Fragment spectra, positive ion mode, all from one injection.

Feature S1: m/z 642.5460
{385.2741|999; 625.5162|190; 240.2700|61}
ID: C41H72NO4+; most likely C41H68O4 as [M+NH4]+. No structure assigned. Confidence 0.97. Observed at 7.8 min.
Annotated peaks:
  240.2700: C16H34N+
  385.2741: C25H37O3+
  625.5162: C41H69O4+

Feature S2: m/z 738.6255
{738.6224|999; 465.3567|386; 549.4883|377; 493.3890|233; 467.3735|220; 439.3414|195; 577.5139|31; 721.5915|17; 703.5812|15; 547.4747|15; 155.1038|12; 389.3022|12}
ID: Tentative composition C44H84NO7+. Observed at 7.8 min.
Annotated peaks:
  439.3414: C26H47O5+
  465.3567: C28H49O5+
  467.3735: C28H51O5+
  493.3890: C30H53O5+
  549.4883: C35H65O4+
  738.6224: C44H84NO7+ precursor

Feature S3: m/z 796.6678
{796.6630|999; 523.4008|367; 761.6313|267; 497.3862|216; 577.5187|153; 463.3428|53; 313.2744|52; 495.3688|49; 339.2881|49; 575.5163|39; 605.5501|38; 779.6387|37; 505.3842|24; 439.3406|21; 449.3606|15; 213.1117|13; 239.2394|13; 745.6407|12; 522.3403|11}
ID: Tentative composition C47H90NO8+. Observed at 7.8 min.
Annotated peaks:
  313.2744: C19H37O3+
  339.2881: C21H39O3+
  439.3406: C26H47O5+
  449.3606: C28H49O4+
  495.3688: C29H51O6+
  497.3862: C29H53O6+
  523.4008: C31H55O6+
  577.5187: C37H69O4+
  605.5501: C39H73O4+
  761.6313: C47H85O7+
  779.6387: C47H87O8+
  796.6630: C47H90NO8+ precursor

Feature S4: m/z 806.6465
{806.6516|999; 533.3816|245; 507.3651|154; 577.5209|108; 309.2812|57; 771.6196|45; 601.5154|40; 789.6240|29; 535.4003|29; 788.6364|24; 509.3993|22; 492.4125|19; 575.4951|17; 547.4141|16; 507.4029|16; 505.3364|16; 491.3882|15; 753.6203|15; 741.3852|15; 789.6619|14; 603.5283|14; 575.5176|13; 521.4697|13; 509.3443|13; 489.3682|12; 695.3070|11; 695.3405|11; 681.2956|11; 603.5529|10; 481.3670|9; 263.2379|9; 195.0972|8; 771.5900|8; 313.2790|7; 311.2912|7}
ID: Likely the lipid HexCer 40:1;O2 (C46H89NO8, [M+Na]+). Another ion of the same compound would help confirm this. Confidence 0.84. Observed at 7.8 min.
Annotated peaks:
  309.2812: C20H37O2+
  507.3651: C28H52NaO6+
  509.3443: C27H50NaO7+
  533.3816: C30H54NaO6+
  535.4003: C30H56NaO6+
  601.5154: C37H70NaO4+
  603.5283: C37H72NaO4+
  788.6364: C46H87NNaO7+
  789.6240: C46H86NaO8+
  806.6516: C46H89NNaO8+ precursor

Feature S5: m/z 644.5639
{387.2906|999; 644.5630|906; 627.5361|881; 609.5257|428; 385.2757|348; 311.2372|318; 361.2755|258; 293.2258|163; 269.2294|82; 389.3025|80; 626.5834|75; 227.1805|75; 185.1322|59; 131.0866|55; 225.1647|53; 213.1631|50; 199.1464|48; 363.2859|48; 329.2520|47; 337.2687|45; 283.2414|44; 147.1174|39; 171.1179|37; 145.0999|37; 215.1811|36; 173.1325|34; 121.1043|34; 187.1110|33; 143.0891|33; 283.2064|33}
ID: Tentative composition C41H74NO4+. Observed at 7.8 min.
Annotated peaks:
  131.0866: C10H11+
  185.1322: C14H17+
  213.1631: C16H21+
  225.1647: C17H21+
  227.1805: C17H23+
  283.2414: C21H31+
  293.2258: C22H29+
  311.2372: C22H31O+
  361.2755: C23H37O3+
  387.2906: C25H39O3+
  389.3025: C25H41O3+
  609.5257: C41H69O3+
  627.5361: C41H71O4+
  644.5630: C41H74NO4+ precursor

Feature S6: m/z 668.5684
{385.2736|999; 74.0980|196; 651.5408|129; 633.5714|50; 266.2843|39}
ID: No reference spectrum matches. Formula candidates: C35H79N3O6P+ (70% of fragment height). If C35H79N3O6P+: fragment formulas: 651.5408 C35H76N2O6P+, 385.2736 C18H42O6P+. Precursor loses NH3 to 651.5408. Observed at 7.8 min.

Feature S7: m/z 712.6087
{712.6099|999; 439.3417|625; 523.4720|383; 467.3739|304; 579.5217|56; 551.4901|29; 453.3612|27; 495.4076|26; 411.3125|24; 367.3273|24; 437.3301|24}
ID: Tentative composition C42H82NO7+. Observed at 7.9 min.
Annotated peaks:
  439.3417: C26H47O5+
  467.3739: C28H51O5+
  495.4076: C30H55O5+
  523.4720: C33H63O4+
  712.6099: C42H82NO7+ precursor

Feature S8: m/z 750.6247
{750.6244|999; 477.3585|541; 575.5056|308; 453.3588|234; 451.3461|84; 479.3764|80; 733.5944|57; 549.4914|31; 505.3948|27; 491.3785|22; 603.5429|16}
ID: Tentative composition C45H84NO7+. Observed at 7.9 min.
Annotated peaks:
  453.3588: C27H49O5+
  477.3585: C29H49O5+
  479.3764: C29H51O5+
  549.4914: C35H65O4+
  575.5056: C37H67O4+
  733.5944: C45H81O7+
  750.6244: C45H84NO7+ precursor

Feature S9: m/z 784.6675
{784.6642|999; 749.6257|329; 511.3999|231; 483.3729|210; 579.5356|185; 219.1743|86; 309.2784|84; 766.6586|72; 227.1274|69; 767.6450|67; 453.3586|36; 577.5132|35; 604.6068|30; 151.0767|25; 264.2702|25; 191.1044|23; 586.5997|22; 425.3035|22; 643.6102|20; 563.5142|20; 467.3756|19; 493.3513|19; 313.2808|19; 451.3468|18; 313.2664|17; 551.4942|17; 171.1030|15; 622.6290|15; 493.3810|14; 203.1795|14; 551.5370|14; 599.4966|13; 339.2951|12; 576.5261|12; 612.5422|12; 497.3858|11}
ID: Likely the lipid HexCer 40:1;O2 (C46H89NO8, [M+H]+). Confidence 0.75. Observed at 7.9 min.
Annotated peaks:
  203.1795: C15H23+
  219.1743: C15H23O+
  227.1274: C12H19O4+
  264.2702: C18H34N+
  309.2784: C20H37O2+
  425.3035: C28H41O3+
  453.3586: C27H49O5+
  467.3756: C28H51O5+
  511.3999: C30H55O6+
  551.5370: C36H71O3+
  579.5356: C37H71O4+
  604.6068: C40H78NO2+
  622.6290: C44H80N+
  749.6257: C46H85O7+
  766.6586: C46H88NO7+
  767.6450: C46H87O8+
  784.6642: C46H90NO8+ precursor

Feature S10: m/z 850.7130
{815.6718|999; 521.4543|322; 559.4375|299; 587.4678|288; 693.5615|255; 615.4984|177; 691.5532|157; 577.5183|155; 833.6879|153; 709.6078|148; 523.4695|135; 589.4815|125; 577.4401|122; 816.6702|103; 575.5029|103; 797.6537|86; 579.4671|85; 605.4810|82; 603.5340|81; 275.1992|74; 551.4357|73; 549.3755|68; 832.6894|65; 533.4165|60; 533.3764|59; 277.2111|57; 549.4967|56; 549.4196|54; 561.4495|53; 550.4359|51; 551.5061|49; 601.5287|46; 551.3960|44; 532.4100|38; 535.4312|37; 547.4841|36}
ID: Tentative composition C51H96NO8+. Observed at 7.9 min.
Annotated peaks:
  275.1992: C18H27O2+
  521.4543: C33H61O4+
  523.4695: C33H63O4+
  533.4165: C33H57O5+
  551.3960: C32H55O7+
  551.5061: C35H67O4+
  561.4495: C35H61O5+
  575.5029: C37H67O4+
  577.5183: C37H69O4+
  589.4815: C37H65O5+
  603.5340: C39H71O4+
  605.4810: C37H65O6+
  691.5532: C42H75O7+
  815.6718: C51H91O7+
  816.6702: C50H90NO7+
  833.6879: C51H93O8+

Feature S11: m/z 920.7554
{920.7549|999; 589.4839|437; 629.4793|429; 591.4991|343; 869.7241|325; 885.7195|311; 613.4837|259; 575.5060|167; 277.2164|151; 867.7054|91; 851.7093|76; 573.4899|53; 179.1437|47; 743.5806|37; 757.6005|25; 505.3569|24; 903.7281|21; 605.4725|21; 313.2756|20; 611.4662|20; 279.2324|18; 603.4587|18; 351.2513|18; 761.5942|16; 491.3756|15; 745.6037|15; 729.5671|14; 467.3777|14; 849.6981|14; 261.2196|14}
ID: Tentative composition C55H102NO9+. Observed at 7.9 min.
Annotated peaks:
  179.1437: C12H19O+
  277.2164: C18H29O2+
  279.2324: C18H31O2+
  313.2756: C19H37O3+
  351.2513: C21H35O4+
  573.4899: C37H65O4+
  575.5060: C37H67O4+
  589.4839: C37H65O5+
  591.4991: C37H67O5+
  603.4587: C37H63O6+
  867.7054: C55H95O7+
  885.7195: C55H97O8+
  903.7281: C55H99O9+
  920.7549: C55H102NO9+ precursor

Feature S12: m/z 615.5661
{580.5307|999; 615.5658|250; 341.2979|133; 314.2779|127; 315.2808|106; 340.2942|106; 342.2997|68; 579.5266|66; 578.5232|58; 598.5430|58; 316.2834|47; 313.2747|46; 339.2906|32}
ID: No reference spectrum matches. Formula candidates: C36H75N2O5+ (63% of fragment height). If C36H75N2O5+: assigned ions: 598.5430 C36H72NO5+, 580.5307 C36H70NO4+, 342.2997 C20H40NO3+, 315.2808 C21H35N2+, 313.2747 C19H37O3+. Precursor loses H2O + NH3 to 580.5307. Observed at 7.9 min.

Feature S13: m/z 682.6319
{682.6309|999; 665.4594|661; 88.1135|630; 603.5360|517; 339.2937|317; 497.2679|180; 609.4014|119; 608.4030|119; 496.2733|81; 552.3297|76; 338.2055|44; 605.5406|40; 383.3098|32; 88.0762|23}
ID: Composition C42H84NO5+; not identified further. This scan alone may not settle the call. Observed at 7.9 min.

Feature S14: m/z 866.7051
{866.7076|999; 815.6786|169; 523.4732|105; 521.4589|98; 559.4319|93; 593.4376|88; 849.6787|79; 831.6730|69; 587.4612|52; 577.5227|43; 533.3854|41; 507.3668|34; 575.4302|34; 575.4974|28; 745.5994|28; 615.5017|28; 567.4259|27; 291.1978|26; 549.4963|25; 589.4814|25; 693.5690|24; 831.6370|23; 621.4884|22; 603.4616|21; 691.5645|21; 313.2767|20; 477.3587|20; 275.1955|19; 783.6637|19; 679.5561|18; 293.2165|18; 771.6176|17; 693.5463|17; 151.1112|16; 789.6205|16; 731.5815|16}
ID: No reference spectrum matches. No formula scored well. Precursor loses NH3 to 849.6787, H2O + NH3 to 831.6730. Observed at 7.9 min.

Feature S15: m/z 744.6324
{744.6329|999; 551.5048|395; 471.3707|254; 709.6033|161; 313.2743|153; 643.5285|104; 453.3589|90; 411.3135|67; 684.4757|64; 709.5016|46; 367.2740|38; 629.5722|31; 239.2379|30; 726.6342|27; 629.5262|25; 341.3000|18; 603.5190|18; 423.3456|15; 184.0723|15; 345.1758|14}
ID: Tentative composition C43H86NO8+. Confidence 0.66. Observed at 7.9 min.
Annotated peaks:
  239.2379: C16H31O+
  313.2743: C19H37O3+
  471.3707: C27H51O6+
  551.5048: C35H67O4+
  603.5190: C35H71O7+
  629.5722: C38H77O6+
  744.6329: C43H86NO8+ precursor

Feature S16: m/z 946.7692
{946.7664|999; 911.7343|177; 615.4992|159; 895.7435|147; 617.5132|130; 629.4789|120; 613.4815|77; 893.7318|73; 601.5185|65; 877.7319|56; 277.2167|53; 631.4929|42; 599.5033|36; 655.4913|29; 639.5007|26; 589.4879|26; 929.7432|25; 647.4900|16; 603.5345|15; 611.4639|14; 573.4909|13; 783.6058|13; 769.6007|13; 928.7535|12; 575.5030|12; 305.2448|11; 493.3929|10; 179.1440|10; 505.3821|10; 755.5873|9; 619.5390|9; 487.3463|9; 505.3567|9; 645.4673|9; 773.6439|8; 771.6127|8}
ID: Tentative composition C57H104NO9+. Confidence 0.70. Observed at 7.9 min.
Annotated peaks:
  179.1440: C12H19O+
  277.2167: C18H29O2+
  505.3821: C38H49+
  573.4909: C37H65O4+
  575.5030: C37H67O4+
  599.5033: C39H67O4+
  601.5185: C39H69O4+
  603.5345: C39H71O4+
  613.4815: C39H65O5+
  615.4992: C39H67O5+
  617.5132: C39H69O5+
  629.4789: C39H65O6+
  631.4929: C39H67O6+
  647.4900: C39H67O7+
  771.6127: C48H83O7+
  893.7318: C53H99NO9+•
  911.7343: C57H99O8+
  929.7432: C57H101O9+
  946.7664: C57H104NO9+ precursor

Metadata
Source: Homo sapiens
Run details: treatment: vehicle control (untreated); material: white adipose tissue; method: positive ion mode
Data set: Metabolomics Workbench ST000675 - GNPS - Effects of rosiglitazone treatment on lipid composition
